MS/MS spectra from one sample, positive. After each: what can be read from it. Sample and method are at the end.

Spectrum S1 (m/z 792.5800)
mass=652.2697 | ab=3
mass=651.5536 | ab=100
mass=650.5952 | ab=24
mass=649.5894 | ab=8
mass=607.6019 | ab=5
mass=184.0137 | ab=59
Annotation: Best ion formula, uncertain: C46H83NO7P+. A better scan would help confirm this. It comes off at 39.1 min.
Assigned peaks: 184.0137 = C7H7NO3P+

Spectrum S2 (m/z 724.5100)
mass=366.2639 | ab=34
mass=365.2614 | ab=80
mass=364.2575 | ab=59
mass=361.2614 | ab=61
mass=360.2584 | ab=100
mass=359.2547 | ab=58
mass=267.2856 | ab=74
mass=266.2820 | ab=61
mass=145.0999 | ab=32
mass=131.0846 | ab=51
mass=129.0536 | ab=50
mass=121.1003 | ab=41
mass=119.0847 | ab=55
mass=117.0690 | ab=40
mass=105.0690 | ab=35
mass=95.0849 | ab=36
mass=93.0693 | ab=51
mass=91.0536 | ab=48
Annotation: Fragments with one fitting formula: 145.0999 C11H13+, 131.0846 C10H11+, 129.0536 C6H9O3+, 121.1003 C9H13+, 119.0847 C9H11+, 117.0690 C9H9+, 105.0690 C8H9+, 95.0849 C7H11+, 93.0693 C7H9+, 91.0536 C7H7+. Often a marker: 91.0536 (benzyl or tropylium); isomers are possible. No formula scored well. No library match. It comes off at 39.2 min.

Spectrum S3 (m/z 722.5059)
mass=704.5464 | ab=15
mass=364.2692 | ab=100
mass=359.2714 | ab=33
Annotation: Best ion formula, uncertain: C41H73NO7P+. A better scan would help confirm this. It comes off at 39.8 min.
Assigned peaks: 359.2714 = C27H35+

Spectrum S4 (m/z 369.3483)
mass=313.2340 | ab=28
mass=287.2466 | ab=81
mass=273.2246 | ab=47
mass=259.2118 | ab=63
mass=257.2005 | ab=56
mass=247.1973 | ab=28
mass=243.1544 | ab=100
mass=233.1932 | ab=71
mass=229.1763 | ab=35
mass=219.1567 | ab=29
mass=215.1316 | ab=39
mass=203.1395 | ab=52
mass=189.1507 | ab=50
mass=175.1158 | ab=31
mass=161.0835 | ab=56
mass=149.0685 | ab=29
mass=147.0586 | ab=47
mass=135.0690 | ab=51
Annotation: Ion formula C27H45+; adduct and structure open. A better scan would help confirm this. Much of the strong signal is not assigned to this ion. It comes off at 40.1 min.

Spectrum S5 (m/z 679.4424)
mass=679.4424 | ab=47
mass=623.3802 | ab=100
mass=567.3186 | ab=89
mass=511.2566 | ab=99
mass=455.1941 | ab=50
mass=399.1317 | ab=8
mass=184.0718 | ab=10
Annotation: Ion C42H64O5P+, likely [M+H]+ of C42H63O5P; structure open. It comes off at 40.9 min.
Assigned peaks: 679.4424 = C42H64O5P+ (precursor); 623.3802 = C38H56O5P+ (loss of C4H8); 567.3186 = C34H48O5P+ (loss of C8H16); 511.2566 = C30H40O5P+ (loss of C12H24); 455.1941 = C26H32O5P+; 399.1317 = C22H24O5P+

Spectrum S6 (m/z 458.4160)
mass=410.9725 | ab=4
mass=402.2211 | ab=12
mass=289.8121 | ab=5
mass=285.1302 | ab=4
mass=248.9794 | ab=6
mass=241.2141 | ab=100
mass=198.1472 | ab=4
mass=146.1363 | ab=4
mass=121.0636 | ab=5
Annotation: Best ion formula, uncertain: C27H56NO4+. It comes off at 41.0 min.
Assigned peaks: 241.2141 = C15H29O2+; 198.1472 = C11H20NO2+; 121.0636 = C8H9O+

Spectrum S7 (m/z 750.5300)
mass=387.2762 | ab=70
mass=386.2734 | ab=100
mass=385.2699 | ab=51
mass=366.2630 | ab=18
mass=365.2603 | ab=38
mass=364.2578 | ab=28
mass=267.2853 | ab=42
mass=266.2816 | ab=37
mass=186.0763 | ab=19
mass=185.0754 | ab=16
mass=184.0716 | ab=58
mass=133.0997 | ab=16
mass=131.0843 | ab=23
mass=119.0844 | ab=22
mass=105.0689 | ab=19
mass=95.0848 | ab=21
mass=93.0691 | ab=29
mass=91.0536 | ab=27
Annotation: Fragments with one fitting formula: 133.0997 C10H13+, 131.0843 C10H11+, 119.0844 C9H11+, 105.0689 C8H9+, 95.0848 C7H11+, 93.0691 C7H9+, 91.0536 C7H7+. Often a marker: 91.0536 (benzyl or tropylium); isomers are possible. No formula scored well. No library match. It comes off at 41.2 min.

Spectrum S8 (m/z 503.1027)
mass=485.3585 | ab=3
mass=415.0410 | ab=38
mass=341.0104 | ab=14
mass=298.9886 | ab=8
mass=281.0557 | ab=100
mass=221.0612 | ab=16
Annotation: Reads as siloxane background ion. A better scan would help confirm this. It comes off at 41.4 min.

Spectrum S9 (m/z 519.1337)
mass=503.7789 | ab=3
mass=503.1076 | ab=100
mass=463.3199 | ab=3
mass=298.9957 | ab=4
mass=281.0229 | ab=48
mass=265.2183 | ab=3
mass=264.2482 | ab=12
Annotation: Reads as siloxane background ion. A better scan would help confirm this. It comes off at 41.5 min.

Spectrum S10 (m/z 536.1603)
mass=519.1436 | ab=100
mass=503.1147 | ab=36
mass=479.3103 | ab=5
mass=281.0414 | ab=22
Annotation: Reads as siloxane background ion. A better scan would help confirm this. It comes off at 42.0 min.

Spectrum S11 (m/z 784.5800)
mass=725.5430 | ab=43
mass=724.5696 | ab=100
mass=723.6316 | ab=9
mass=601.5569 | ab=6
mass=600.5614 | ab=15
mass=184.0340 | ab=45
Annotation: Best ion formula, uncertain: C44H83NO8P+. A better scan would help confirm this. It comes off at 43.1 min.
Assigned peaks: 725.5430 = C42H78O7P+ (loss of C2H5NO); 724.5696 = C43H81O6P+•

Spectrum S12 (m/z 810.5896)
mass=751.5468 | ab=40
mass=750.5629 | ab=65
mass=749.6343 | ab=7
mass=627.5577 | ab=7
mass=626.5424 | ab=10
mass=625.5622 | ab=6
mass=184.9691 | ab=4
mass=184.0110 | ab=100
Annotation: Tentatively the lipid PC 38:4 (C46H84NO8P, [M+H]+). A better scan would help confirm this. It comes off at 43.5 min.
Assigned peaks: 751.5468 = C43H78NO7P+•; 625.5622 = C39H78O3P+ (loss of C7H7NO5)

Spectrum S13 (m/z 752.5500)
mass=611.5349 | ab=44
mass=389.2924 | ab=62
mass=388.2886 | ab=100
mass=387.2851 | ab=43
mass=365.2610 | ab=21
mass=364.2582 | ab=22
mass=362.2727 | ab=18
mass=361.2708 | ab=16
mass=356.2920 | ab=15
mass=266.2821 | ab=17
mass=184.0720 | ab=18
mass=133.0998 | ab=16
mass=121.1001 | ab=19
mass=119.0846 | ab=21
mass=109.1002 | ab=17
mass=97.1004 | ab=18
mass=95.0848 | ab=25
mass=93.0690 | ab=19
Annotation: Best ion formula, uncertain: C43H79NO7P+. A better scan would help confirm this. It comes off at 44.2 min.
Assigned peaks: 611.5349 = C41H71O3+ (loss of C2H8NO4P); 387.2851 = C25H39O3+; 364.2582 = C18H39NO4P+; 361.2708 = C23H37O3+; 356.2920 = C24H38NO+; 266.2821 = C18H36N+; 184.0720 = C5H15NO4P+; 133.0998 = C10H13+; 121.1001 = C9H13+; 119.0846 = C9H11+; 109.1002 = C8H13+; 97.1004 = C7H13+; 95.0848 = C7H11+; 93.0690 = C7H9+

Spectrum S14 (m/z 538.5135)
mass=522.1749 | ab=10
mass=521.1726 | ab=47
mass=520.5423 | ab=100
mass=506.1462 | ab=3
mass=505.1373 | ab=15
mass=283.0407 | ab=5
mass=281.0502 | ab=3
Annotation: Best ion formula, uncertain: C34H68NO3+. A better scan would help confirm this. Much of the strong signal is not assigned to this ion. It comes off at 44.2 min.

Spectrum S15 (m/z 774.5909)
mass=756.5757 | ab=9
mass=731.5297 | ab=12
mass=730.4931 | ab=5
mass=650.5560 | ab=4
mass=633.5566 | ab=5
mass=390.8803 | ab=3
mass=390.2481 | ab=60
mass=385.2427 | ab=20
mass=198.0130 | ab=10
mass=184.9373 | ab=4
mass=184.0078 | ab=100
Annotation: Best ion formula, uncertain: C43H85NO8P+. A better scan would help confirm this. It comes off at 44.4 min.

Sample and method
Organism or sample type: Homo sapiens
Instrument: LTQ Orbitrap Velos
Preparation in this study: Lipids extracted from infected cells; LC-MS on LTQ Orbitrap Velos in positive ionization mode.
Sample metadata: strain: 2B4; material: cells; treatment: icSARS-CoV infection; method: lipidomics, positive ionization, LTQ Orbitrap Velos; dose: MOI 5; time: 24 h post-infection
Study: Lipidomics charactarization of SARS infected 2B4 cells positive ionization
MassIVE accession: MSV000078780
